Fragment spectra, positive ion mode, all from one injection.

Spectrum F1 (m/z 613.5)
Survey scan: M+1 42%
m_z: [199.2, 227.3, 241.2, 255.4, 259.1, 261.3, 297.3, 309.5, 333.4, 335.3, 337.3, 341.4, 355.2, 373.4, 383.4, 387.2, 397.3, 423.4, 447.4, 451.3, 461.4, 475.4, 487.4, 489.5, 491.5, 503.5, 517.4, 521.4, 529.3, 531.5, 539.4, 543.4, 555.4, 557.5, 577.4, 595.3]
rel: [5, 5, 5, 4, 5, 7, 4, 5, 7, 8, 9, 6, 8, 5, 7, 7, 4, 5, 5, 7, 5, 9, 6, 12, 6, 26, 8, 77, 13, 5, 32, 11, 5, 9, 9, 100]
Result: Tentative composition C39H65O5+. This spectrum alone may not be enough to confirm it. Retention time: 45.0 min. Collision energy 35.

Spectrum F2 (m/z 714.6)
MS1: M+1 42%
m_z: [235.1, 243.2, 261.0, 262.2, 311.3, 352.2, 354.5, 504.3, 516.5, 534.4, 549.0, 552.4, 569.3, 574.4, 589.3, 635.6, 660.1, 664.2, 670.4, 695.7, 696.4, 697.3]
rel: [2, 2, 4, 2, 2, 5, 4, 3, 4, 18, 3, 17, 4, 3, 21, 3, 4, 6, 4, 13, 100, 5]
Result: Tentative composition C40H76NO9+. This spectrum alone may not be enough to confirm it. Retention time: 44.4 min. Collision energy 35.

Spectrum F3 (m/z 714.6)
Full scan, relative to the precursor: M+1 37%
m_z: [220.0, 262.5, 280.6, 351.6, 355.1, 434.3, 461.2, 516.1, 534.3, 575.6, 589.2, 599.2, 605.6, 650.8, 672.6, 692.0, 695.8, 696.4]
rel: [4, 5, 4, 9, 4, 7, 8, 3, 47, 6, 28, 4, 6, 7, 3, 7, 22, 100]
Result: Tentative composition C40H76NO9+. This spectrum alone may not be enough to confirm it. Retention time: 44.8 min. Collision energy 35.

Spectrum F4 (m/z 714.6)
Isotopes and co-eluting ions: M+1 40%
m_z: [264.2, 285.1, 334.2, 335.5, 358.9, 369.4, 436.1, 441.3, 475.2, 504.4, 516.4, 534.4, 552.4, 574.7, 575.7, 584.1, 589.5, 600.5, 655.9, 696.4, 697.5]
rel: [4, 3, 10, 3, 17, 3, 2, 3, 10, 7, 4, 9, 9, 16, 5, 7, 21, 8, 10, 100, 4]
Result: Tentative composition C40H76NO9+. This spectrum alone may not be enough to confirm it. Retention time: 45.1 min. Collision energy 35.

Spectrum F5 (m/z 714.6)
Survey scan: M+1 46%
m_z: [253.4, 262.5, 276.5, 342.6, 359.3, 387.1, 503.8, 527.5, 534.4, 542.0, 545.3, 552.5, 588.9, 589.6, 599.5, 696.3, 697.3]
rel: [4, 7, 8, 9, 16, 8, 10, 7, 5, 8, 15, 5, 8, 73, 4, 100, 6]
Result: Tentative composition C40H76NO9+. This spectrum alone may not be enough to confirm it. Retention time: 45.2 min. Collision energy 35.

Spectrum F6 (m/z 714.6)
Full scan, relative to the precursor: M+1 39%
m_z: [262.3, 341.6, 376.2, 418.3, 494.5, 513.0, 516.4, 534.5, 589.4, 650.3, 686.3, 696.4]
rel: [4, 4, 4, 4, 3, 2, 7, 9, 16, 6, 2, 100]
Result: Tentative composition C40H76NO9+. This spectrum alone may not be enough to confirm it. Retention time: 45.0 min. Collision energy 35.

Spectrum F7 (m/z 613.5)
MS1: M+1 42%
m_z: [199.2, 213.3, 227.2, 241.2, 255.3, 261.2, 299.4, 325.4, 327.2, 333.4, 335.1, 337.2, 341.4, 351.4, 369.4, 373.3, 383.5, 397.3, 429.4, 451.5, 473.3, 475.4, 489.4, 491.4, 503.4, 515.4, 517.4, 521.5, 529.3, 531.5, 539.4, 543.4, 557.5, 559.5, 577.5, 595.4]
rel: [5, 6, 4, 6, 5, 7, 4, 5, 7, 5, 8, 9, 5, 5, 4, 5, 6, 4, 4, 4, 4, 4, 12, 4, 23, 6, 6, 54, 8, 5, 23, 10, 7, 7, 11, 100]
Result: Tentative composition C39H65O5+. This spectrum alone may not be enough to confirm it. Retention time: 44.8 min. Collision energy 35.

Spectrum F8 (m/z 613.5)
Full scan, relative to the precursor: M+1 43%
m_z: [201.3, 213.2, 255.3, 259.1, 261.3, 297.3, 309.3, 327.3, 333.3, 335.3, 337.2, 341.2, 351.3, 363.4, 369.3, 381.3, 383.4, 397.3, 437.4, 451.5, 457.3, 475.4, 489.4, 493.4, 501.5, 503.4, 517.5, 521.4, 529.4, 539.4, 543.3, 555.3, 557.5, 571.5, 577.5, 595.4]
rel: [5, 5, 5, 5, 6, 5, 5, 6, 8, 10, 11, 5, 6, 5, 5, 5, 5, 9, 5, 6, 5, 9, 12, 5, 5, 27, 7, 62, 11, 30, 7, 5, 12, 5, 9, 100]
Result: Tentative composition C39H65O5+. This spectrum alone may not be enough to confirm it. Retention time: 45.1 min. Collision energy 35.

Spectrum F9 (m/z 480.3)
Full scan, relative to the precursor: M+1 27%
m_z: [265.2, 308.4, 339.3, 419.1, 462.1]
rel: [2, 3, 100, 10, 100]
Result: Tentative composition C23H47NO7P+. A better scan would help confirm this. (p = 0.80). Retention time: 44.1 min. Collision energy 35.

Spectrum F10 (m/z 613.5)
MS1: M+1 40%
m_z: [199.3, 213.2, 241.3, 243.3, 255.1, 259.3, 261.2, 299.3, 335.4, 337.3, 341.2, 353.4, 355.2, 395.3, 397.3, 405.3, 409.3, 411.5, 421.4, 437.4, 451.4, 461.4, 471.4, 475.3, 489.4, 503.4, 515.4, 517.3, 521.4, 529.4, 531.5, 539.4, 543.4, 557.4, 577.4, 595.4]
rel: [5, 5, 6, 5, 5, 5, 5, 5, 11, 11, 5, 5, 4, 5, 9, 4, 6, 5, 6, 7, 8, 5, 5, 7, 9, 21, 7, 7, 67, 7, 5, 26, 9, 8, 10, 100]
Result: Tentative composition C39H65O5+. This spectrum alone may not be enough to confirm it. Retention time: 45.0 min. Collision energy 35.

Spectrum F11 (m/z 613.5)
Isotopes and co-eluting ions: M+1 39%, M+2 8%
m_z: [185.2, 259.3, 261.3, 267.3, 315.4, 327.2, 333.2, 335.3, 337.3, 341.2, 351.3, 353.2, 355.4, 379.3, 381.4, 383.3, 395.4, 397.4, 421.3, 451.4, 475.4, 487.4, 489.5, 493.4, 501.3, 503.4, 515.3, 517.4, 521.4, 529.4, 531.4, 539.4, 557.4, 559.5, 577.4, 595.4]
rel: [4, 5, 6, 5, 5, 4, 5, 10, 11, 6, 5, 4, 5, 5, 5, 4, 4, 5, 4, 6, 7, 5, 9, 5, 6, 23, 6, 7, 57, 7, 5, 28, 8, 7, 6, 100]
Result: Tentative composition C39H65O5+. This spectrum alone may not be enough to confirm it. Retention time: 45.3 min. Collision energy 35.

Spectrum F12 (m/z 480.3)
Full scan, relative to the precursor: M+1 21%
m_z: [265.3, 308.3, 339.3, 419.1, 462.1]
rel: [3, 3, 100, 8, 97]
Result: Tentative composition C23H47NO7P+. A better scan would help confirm this. (p = 0.80). Retention time: 44.1 min. Collision energy 35.

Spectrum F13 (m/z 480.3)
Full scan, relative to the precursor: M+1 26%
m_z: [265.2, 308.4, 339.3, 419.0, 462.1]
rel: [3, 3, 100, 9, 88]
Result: Tentative composition C23H47NO7P+. A better scan would help confirm this. (p = 0.80). Retention time: 44.1 min. Collision energy 35.

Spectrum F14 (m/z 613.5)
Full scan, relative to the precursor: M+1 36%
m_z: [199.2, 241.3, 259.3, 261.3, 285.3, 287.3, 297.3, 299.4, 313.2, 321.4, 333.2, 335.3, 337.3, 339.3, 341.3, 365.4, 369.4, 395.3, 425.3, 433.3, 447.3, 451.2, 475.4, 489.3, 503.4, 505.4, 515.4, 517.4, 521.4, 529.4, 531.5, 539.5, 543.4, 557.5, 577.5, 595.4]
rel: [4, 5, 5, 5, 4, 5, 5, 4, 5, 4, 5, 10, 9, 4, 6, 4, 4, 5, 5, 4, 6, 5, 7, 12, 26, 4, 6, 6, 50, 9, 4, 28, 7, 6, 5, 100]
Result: Tentative composition C39H65O5+. This spectrum alone may not be enough to confirm it. Retention time: 45.3 min. Collision energy 35.

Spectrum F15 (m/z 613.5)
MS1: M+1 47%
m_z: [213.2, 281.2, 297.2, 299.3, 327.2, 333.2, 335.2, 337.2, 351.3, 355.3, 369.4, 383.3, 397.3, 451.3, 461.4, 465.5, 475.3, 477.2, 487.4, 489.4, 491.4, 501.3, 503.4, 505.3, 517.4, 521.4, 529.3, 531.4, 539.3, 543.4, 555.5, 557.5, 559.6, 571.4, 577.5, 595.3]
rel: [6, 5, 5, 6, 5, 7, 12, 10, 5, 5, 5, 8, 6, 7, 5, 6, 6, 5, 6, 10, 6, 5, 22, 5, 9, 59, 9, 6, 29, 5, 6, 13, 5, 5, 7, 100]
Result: Tentative composition C39H65O5+. This spectrum alone may not be enough to confirm it. Retention time: 45.3 min. Collision energy 35.

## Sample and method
Species named by the depositors: Spinacia oleracea
Mass spectrometer: LTQ-FT (Thermo Fisher Scientific)
Sample metadata: treatment: normal film; tissue: leaf; cultivar: Nihon
Accession: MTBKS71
